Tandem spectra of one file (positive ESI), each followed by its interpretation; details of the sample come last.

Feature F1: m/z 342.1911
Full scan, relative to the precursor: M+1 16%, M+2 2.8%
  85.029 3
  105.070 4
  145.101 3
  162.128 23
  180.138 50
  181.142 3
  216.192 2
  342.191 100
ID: Ion C17H28NO6+, likely [M+H]+ of C17H27NO6; structure open. (p = 0.76). It comes off at 4.8 min. Energy setting: 40.
Peak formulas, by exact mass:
- 342.191 precursor
- 180.138 C11H18NO+
- 162.128 C11H16N+
- 145.101 C11H13+
- 105.070 C8H9+
- 85.029 C4H5O2+

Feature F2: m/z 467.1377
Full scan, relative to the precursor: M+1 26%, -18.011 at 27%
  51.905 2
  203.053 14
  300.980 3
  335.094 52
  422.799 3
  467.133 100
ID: Candidate ion formulas, none certain: C23H23N4O5S+ (72% of fragment height). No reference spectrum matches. It comes off at 4.8 min. Energy setting: 40.

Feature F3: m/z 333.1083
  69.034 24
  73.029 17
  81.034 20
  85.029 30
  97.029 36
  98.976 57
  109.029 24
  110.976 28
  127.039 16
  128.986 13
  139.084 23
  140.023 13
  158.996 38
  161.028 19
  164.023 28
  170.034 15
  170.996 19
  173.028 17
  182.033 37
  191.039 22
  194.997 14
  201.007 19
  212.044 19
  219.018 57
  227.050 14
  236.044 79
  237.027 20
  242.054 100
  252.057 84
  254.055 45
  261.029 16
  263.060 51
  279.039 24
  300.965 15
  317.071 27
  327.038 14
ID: Low-mass fragments fit 109.029 C6H5O2+, 97.029 C5H5O2+, 85.029 C4H5O2+, 81.034 C5H5O+, 73.029 C3H5O2+, 69.034 C4H5O+. Formula: undetermined. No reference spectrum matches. The spectrum may be mixed. It comes off at 4.8 min. Energy setting: 40.

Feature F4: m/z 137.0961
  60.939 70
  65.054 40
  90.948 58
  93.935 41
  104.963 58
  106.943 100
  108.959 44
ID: Ion formula C9H13O+; adduct and structure open. A better scan would help confirm this. Some main peaks are unassigned, so the spectrum may be mixed. The spectrum may be mixed. It comes off at 4.8 min. Energy setting: 40.

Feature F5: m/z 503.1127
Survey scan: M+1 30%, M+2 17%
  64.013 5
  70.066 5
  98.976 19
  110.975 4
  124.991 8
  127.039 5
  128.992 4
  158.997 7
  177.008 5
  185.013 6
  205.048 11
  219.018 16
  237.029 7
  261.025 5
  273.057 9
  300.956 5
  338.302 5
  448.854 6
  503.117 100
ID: Low-mass fragments fit 127.039 C6H7O3+, 70.066 C4H8N+. Possible markers: 70.066 (proline immonium). Formula: undetermined. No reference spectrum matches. It comes off at 4.9 min. Energy setting: 40.

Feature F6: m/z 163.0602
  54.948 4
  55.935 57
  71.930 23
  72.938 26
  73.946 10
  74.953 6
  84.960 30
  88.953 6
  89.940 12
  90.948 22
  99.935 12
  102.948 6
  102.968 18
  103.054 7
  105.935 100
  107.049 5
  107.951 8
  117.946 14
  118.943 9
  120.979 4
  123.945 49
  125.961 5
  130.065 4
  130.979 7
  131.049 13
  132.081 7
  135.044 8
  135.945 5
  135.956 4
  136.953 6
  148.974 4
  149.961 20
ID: Ion formula C6H11O5+; adduct and structure open. Possibly formed in the source. Some main peaks are unassigned, so the spectrum may be mixed. The spectrum may be mixed. It comes off at 4.9 min. Energy setting: 40.

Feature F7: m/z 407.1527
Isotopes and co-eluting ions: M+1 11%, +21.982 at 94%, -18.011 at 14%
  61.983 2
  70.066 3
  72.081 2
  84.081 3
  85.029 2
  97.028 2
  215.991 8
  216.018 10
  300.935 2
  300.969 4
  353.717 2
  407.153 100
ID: Low-mass fragments fit 85.029 C4H5O2+, 84.081 C5H10N+, 72.081 C4H10N+, 70.066 C4H8N+. Possible markers: 84.081 (lysine or pipecolate immonium), 70.066 (proline immonium). Formula: undetermined. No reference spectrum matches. It comes off at 4.9 min. Energy setting: 40.

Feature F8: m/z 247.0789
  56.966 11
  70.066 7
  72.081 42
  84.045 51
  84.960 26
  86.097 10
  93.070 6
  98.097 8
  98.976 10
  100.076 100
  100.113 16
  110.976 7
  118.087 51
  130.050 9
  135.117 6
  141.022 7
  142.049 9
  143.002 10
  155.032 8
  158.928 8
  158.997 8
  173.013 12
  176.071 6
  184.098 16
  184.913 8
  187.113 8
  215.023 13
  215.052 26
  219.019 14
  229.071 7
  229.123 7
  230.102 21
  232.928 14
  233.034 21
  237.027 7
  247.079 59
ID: Low-mass fragments fit 130.050 C5H8NO3+, 100.076 C5H10NO+, 93.070 C7H9+, 84.045 C4H6NO+, 72.081 C4H10N+, 70.066 C4H8N+. Possible markers: 84.045 (glutamate or glutamine fragment). Formula: undetermined. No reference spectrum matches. The spectrum may be mixed. It comes off at 4.9 min. Energy setting: 40.

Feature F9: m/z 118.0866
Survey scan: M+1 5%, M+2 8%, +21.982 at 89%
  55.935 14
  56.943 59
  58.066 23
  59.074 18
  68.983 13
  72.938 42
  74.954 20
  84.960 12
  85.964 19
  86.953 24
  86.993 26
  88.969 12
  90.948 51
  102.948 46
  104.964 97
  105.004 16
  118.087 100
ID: Ion formula C5H12NO2+; adduct and structure open. Possibly formed in the source. Some main peaks are unassigned, so the spectrum may be mixed. It comes off at 4.9 min. Energy setting: 40.

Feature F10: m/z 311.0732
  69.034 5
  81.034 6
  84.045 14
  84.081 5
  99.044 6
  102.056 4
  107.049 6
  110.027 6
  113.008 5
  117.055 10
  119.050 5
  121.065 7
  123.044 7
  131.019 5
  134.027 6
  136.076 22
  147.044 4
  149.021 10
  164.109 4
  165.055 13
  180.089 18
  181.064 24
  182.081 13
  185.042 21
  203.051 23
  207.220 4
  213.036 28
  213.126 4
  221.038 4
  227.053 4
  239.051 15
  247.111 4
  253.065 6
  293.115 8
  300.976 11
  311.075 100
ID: Mass differences fit C6H10O5 to 149.021. Low-mass fragments fit 117.055 C5H9O3+, 107.049 C7H7O+, 102.056 C4H8NO2+, 99.044 C5H7O2+, 84.081 C5H10N+, 84.045 C4H6NO+, 81.034 C5H5O+, 69.034 C4H5O+. Possible markers: 84.081 (lysine or pipecolate immonium), 84.045 (glutamate or glutamine fragment). Formula: undetermined. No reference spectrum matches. The spectrum may be mixed. It comes off at 4.9 min. Energy setting: 40.

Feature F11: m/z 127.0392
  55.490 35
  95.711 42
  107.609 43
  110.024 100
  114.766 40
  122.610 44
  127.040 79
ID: Ion formula probably C6H7O3+. Possibly formed in the source. The spectrum may be mixed. It comes off at 4.9 min. Energy setting: 40.

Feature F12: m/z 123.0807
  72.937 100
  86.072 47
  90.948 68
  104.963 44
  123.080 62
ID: Ion formula probably C8H11O+. Some main peaks are unassigned, so the spectrum may be mixed. The spectrum may be mixed. It comes off at 4.9 min. Energy setting: 40.

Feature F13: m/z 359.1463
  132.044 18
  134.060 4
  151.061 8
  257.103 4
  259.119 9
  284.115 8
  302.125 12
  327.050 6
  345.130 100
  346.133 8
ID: Candidate ion formulas, none certain: C16H27N2O3S2+ (77% of fragment height). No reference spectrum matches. The spectrum may be mixed. It comes off at 4.9 min. Energy setting: 40.

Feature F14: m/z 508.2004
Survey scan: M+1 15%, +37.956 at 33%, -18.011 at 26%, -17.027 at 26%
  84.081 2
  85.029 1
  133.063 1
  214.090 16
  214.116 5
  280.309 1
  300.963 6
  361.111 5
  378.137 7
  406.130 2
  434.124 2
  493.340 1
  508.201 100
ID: Low-mass fragments fit 85.029 C4H5O2+, 84.081 C5H10N+. Formula: undetermined. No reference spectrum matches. It comes off at 4.9 min. Energy setting: 40.

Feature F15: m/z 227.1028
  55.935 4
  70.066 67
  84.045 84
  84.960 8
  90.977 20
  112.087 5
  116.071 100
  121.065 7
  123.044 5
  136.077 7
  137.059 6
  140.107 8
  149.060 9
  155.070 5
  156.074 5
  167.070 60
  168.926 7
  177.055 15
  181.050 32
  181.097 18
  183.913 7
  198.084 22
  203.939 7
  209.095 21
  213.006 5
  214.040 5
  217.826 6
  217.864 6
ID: Ion C10H15N2O4+, likely [M+H]+ of C10H14N2O4; structure open. Class: Carboxylic acids and derivatives. (p = 0.86) The spectrum may be mixed. It comes off at 4.9 min. Energy setting: 40.
Peak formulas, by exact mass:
- 181.097 C9H13N2O2+ (loss of CH2O2)
- 181.050 C9H9O4+ (loss of CH6N2)
- 167.070 C9H11O3+ (loss of CH4N2O)
- 155.070 C8H11O3+ (loss of C2H4N2O)
- 149.060 C9H9O2+ (loss of CH6N2O2)
- 140.107 C8H14NO+ (loss of C2HNO3)
- 137.059 C8H9O2+ (loss of C2H6N2O2)
- 136.077 C8H10NO+ (loss of C2H5NO3)
- 123.044 C7H7O2+
- 121.065 C8H9O+
- 116.071 C5H10NO2+
- 84.045 C4H6NO+
- 70.066 C4H8N+
Candidates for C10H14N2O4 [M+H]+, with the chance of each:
- 0.10 PyroGlu-Pro, O=C1CCC(C(=O)N2CCCC2C(=O)O)N1
- 0.90 something else

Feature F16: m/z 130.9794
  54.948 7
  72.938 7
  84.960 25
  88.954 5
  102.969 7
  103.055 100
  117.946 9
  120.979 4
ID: Likely inorganic or metal-containing ion. (p = 0.80) The spectrum may be mixed. It comes off at 5.0 min. Energy setting: 40.

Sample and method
Organism or sample type: Triticum aestivum
Acquired on: Thermo Q Exactive HF-X Orbitrap
Material: grain
Extract: 80% methanol
Method: positive polarity, C18
Strain: Zhengmai 7698
Sample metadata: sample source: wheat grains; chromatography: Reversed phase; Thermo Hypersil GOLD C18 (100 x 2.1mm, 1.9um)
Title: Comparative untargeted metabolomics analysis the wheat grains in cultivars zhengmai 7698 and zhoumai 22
